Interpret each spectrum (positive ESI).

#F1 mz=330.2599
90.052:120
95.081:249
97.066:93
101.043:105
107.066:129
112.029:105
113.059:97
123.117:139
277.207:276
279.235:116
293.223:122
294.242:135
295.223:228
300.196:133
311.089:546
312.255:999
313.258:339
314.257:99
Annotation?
Precursor loses H2O + NH3 to 295.223. Ion formula probably C18H36NO4+. This ion alone may not settle the call. tR 17.0 min.

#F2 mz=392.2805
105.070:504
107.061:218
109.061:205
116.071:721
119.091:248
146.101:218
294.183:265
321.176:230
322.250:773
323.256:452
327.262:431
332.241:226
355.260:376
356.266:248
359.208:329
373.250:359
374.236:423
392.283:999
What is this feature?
Assigned ions: 323.256 C20H35O3+, 294.183 C20H24NO+, 116.071 C5H10NO2+, 105.070 C8H9+. Ion formula probably C23H38NO4+. Much of the strong signal is not assigned to this ion. tR 17.5 min.

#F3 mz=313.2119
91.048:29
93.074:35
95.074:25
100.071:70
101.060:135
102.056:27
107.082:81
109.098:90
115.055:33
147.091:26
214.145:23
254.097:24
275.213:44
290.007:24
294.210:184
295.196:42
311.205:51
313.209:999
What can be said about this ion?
Small ions: 102.056 C4H8NO2+. tR 17.2 min.

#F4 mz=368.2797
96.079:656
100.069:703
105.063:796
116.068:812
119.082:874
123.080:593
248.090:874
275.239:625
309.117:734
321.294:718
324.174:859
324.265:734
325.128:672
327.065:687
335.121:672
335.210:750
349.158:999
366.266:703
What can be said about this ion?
Assigned ions: 275.239 C19H31O+, 123.080 C8H11O+, 116.068 C5H10NO2+, 96.079 C6H10N+. Ion formula probably C21H38NO4+. Much of the strong signal is not assigned to this ion. tR 16.7 min.

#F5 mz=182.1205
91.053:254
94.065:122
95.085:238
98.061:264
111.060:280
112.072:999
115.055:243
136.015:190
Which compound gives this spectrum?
Small ions: 98.061 C5H8NO+. tR 18.0 min.

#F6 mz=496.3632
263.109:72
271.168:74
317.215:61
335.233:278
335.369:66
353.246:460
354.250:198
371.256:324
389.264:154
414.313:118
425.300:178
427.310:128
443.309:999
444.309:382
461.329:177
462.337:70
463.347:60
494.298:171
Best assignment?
Peaks explained: 444.309 C27H42NO4+, 443.309 C28H43O4+, 425.300 C28H41O3+. Ion formula probably C28H50NO6+. tR 17.4 min.

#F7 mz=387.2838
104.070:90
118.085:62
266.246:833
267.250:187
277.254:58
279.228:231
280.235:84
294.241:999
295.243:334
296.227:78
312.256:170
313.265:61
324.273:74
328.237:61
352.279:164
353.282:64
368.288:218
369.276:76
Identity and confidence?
Small ions: 118.085 C5H12NO2+, 104.070 C4H10NO2+. tR 16.9 min.

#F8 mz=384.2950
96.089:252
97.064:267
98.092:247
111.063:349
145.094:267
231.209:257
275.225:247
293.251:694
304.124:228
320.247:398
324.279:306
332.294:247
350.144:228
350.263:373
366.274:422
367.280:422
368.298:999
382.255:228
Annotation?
Unknown. tR 17.5 min.

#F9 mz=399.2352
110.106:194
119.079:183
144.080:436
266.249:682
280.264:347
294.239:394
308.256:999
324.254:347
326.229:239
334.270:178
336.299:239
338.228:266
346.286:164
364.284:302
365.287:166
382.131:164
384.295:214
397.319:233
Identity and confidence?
Small ions: 119.079 C4H11N2O2+. tR 17.7 min.

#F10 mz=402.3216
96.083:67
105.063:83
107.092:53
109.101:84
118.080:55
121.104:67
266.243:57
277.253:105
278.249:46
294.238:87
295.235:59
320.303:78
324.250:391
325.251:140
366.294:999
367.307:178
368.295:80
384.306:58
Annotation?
Main product ions: 384.306 C22H42NO4+, 366.294 C22H40NO3+, 324.250 C19H34NO3+, 277.253 C19H33O+, 109.101 C8H13+. Ion formula probably C22H44NO5+. tR 17.5 min.

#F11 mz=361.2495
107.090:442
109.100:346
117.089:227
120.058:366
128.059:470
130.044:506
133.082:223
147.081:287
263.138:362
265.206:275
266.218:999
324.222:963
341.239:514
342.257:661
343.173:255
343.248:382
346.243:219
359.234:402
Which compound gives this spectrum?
Precursor loses HF to 341.239. tR 16.7 min.

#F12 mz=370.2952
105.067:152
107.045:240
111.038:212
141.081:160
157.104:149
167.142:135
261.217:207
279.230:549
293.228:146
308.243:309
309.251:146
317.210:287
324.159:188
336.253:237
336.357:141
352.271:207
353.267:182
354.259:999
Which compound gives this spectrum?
Precursor loses NH3 to 353.267, C3H9NO2 to 279.230. Peaks explained: 354.259 C20H36NO4+, 353.267 C21H37O4+, 336.253 C20H34NO3+, 279.230 C18H31O2+, 167.142 C11H19O+. Ion formula probably C21H40NO4+. Much of the strong signal is not assigned to this ion. tR 16.2 min.

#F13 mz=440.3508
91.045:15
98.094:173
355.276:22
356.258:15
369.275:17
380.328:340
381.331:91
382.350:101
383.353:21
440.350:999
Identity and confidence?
Precursor loses C2H4O2 to 380.328. Fragments: 380.328 C27H42N+, 369.275 C25H37O2+. Likely formula C29H45NO2 ([M+H]+, ion C29H46NO2+). tR 16.6 min.

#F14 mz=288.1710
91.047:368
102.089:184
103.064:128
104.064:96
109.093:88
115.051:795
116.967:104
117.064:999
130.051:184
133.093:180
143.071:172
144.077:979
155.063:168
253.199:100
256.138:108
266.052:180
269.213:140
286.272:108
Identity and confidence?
Small ions: 117.064 C4H9N2O2+. Candidate ion formulas, none certain: C16H22N3O2+ (score 0.33, explains 49%). tR 16.9 min.

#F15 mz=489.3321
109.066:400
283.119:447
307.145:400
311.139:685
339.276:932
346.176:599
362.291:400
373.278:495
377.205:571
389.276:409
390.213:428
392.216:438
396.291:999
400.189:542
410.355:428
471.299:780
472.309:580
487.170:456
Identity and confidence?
Composition C28H45N2O5+; not identified further. This ion alone may not settle the call. tR 16.3 min.

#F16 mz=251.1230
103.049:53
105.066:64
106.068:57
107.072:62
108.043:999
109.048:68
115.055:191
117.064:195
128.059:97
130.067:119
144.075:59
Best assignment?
Candidate ion formulas, none certain: C9H19N2O6+ (score 0.10, explains 72%). tR 17.4 min.

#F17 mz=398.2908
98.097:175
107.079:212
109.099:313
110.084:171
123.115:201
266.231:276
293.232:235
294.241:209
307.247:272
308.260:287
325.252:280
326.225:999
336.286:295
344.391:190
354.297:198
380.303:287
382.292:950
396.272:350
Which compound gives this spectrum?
Precursor loses CO2 to 354.297. Small ions: 98.097 C6H12N+. tR 17.5 min.

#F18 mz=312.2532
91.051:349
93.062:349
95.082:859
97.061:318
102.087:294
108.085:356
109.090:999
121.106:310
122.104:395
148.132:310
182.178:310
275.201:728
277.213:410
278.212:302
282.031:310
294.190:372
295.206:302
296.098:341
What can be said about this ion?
Precursor loses H2O + NH3 to 277.213. Small ions: 148.132 C7H18NO2+. tR 17.0 min.

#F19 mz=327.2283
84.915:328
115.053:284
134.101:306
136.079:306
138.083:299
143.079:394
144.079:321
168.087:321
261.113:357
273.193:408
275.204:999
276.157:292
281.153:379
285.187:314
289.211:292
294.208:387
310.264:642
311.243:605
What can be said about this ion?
Precursor loses 3 H2O to 273.193. tR 17.8 min.

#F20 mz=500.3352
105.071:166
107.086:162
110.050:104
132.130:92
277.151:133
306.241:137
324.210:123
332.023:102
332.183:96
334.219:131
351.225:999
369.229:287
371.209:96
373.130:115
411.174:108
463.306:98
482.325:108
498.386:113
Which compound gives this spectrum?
Precursor loses H2O to 482.325. Small ions: 107.086 C8H11+. Candidate ion formulas, none certain: C23H51NO8P+ (score 0.28, explains 79%). tR 18.0 min.

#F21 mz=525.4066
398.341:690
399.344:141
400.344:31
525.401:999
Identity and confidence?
Candidate ion formulas, none certain: C33H53N2O3+ (score 0.19, explains 71%). tR 17.9 min.

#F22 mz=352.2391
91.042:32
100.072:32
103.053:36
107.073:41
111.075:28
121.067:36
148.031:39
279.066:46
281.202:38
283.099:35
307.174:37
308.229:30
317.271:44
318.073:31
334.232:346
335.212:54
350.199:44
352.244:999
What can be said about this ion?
Precursor loses NH3 to 335.212. Candidate ion formulas, none certain: C19H34N3OS+ (score 0.13, explains 51%). tR 17.0 min.

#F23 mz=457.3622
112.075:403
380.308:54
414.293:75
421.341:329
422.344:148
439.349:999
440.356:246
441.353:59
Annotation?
Precursor loses H2O to 439.349, 2 H2O to 421.341. Candidate ion formulas, none certain: C25H49N2O5+ (score 0.72, explains 62%). The first would be C25H48N2O5 as [M+H]+. If C25H49N2O5+: fragments: 439.349 C25H47N2O4+, 421.341 C25H45N2O3+, 112.075 C6H10NO+. tR 17.7 min.

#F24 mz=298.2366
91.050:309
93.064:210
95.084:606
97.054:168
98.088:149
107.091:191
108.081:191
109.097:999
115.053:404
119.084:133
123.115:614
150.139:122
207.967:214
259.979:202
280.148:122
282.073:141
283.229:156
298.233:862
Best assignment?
Composition C17H32NO3+; not identified further. This scan alone may not settle the call. tR 16.2 min.

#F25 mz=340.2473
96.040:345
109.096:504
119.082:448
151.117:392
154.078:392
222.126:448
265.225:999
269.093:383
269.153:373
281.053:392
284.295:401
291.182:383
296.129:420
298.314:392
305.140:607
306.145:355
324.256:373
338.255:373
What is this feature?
Ion formula probably C19H34NO4+. This ion alone may not settle the call. Much of the strong signal is not assigned to this ion. tR 16.7 min.

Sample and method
Sample origin: Bacillus
Acquired on: micrOTOF-Q II
Run details: method: C18 reverse phase, ESI positive, micrOTOF-Q II; medium: A1 liquid medium; insecticidal activity class: C; setting: marine, Antarctica; material: bacterial culture extract; extract: ethyl acetate
Project: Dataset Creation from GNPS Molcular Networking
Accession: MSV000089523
